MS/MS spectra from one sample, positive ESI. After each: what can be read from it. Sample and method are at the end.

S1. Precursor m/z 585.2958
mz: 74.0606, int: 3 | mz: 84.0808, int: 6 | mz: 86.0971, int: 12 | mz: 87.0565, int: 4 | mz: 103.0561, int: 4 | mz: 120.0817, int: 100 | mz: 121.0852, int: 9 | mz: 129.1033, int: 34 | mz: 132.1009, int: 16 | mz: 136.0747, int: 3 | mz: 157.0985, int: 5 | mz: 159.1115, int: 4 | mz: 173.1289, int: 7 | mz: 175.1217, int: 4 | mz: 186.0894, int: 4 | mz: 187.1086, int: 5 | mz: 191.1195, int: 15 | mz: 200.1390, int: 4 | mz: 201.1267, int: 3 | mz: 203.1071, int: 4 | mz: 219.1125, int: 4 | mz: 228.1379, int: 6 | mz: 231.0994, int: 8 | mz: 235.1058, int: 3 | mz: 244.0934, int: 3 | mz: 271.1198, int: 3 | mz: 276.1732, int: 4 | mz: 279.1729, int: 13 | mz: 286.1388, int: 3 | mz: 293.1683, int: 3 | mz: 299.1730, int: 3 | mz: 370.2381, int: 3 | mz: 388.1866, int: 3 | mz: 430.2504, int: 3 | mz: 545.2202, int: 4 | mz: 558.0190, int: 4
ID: By mass alone: 120.0817 C8H10N+, 86.0971 C5H12N+, 84.0808 C5H10N+. Possible markers: 120.0817 (phenylalanine immonium). tR 203 s.

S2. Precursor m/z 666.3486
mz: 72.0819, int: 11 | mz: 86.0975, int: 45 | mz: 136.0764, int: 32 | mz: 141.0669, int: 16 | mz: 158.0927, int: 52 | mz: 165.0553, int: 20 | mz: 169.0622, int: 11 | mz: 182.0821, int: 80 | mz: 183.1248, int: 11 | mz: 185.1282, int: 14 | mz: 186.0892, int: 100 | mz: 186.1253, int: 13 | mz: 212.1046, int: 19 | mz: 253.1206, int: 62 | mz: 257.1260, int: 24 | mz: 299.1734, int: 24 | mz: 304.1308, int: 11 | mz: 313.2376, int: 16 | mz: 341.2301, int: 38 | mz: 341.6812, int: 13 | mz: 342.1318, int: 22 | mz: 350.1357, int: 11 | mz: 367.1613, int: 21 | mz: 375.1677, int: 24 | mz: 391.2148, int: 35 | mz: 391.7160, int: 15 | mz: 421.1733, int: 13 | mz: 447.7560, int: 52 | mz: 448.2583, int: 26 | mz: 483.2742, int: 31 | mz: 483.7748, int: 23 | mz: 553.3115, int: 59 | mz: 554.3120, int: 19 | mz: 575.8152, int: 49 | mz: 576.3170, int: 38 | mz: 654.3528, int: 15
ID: By mass alone: 86.0975 C5H12N+, 72.0819 C4H10N+. Possible markers: 86.0975 (leucine or isoleucine immonium). tR 206 s.

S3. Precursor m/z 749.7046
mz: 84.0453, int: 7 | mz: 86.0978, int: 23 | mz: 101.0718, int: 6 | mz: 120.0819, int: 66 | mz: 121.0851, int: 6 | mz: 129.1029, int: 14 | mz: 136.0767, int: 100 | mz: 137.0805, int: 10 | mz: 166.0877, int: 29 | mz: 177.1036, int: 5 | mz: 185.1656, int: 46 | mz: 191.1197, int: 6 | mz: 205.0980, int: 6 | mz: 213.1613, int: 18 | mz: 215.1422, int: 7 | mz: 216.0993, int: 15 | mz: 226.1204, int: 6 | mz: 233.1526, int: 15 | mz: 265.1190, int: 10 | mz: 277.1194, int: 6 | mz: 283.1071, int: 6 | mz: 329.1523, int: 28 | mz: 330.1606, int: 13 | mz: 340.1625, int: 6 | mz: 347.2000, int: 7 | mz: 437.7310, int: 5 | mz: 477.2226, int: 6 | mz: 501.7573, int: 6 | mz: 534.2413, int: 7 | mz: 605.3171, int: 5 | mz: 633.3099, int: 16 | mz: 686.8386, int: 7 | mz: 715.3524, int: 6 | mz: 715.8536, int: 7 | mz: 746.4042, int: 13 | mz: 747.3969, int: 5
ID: By mass alone: 120.0819 C8H10N+, 101.0718 C4H9N2O+, 86.0978 C5H12N+, 84.0453 C4H6NO+. Possible markers: 120.0819 (phenylalanine immonium), 86.0978 (leucine or isoleucine immonium). tR 218 s.

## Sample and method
Organism or sample type: Homo sapiens
Instrument: maXis
Preparation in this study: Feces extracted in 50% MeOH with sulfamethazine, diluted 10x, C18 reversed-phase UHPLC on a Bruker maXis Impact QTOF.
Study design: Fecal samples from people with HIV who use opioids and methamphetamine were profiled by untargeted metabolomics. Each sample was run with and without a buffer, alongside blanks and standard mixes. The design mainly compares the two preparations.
Run details: clinical group: HIV infection with opioid and methamphetamine addiction; method: C18 RP-UHPLC, Bruker maXis Impact; material: feces; extract: 50% methanol; treatment: no buffer
Data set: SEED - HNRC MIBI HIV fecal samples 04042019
